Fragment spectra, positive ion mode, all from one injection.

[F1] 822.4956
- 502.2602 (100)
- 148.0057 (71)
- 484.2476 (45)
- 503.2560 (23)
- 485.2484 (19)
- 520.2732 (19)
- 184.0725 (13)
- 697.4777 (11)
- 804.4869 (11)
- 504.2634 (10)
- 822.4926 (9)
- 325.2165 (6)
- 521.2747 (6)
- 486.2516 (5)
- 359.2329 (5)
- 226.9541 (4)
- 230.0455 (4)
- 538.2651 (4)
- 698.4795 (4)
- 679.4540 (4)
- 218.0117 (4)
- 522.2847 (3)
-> A weak lead: PC 38:9, C46H74NO8P, [M+Na]+. Another ion of the same compound would help confirm this. (p = 0.53). It comes off at 9.0 min.
Peak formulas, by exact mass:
804.4869 = C46H72NNaO7P+
538.2651 = C29H42NNaO5P+

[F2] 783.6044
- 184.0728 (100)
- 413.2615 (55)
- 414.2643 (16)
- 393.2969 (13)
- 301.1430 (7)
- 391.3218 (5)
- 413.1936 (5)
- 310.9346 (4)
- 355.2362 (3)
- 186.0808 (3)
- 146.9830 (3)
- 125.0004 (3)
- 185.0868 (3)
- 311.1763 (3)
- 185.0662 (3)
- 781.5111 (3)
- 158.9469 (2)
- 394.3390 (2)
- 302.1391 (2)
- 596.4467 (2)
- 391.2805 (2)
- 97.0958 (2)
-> A weak lead: SM 39:4;O3, C44H83N2O7P, [M+H]+. (p = 0.56). It comes off at 8.2 min.
Peak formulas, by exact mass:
184.0728 = C5H15NO4P+

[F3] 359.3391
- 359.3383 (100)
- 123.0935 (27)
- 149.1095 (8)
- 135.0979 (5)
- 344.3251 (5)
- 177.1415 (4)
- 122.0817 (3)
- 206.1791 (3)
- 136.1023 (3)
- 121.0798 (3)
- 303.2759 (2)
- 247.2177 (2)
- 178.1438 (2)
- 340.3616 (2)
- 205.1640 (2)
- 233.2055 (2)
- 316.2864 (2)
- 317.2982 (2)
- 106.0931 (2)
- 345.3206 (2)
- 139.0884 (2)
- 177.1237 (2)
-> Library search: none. Tentative formulas, best first: C24H43N2+ (38% of fragment height). Small ions: 123.0935 C7H11N2+. It comes off at 8.9 min.

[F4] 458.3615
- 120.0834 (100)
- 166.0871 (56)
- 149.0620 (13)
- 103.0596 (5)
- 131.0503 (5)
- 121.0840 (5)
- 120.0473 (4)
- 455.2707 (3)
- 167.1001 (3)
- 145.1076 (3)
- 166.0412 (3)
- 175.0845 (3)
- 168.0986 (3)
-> The ion is C29H48NO3+. Much of the strong signal is not assigned to this ion. It comes off at 8.0 min.

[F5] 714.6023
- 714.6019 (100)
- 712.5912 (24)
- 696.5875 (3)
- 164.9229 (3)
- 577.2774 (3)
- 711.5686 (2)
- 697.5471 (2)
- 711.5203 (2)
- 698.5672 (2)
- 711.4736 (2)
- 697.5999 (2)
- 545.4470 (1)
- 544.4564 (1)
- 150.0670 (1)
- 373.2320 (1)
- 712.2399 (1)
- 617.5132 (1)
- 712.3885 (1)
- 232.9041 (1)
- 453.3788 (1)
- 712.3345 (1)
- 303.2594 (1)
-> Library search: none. Tentative formulas, best first: C45H80NO5+ (51% of fragment height). It comes off at 9.2 min.

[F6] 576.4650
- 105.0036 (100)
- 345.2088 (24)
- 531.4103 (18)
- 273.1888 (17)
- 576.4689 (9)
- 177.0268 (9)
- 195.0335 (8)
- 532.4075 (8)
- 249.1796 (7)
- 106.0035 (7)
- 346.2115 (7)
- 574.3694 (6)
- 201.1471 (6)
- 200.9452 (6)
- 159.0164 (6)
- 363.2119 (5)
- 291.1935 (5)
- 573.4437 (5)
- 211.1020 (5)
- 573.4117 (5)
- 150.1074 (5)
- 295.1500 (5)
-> Tentative composition C32H66NO5S+. This scan alone may not settle the call. Much of the strong signal is not assigned to this ion. It comes off at 8.9 min.

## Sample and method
Source given for the study: animalia
MS platform: maXis
Preparation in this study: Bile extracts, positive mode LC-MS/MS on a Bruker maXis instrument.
Method: positive mode LC-MS/MS, maXis
Material: bile
Dataset: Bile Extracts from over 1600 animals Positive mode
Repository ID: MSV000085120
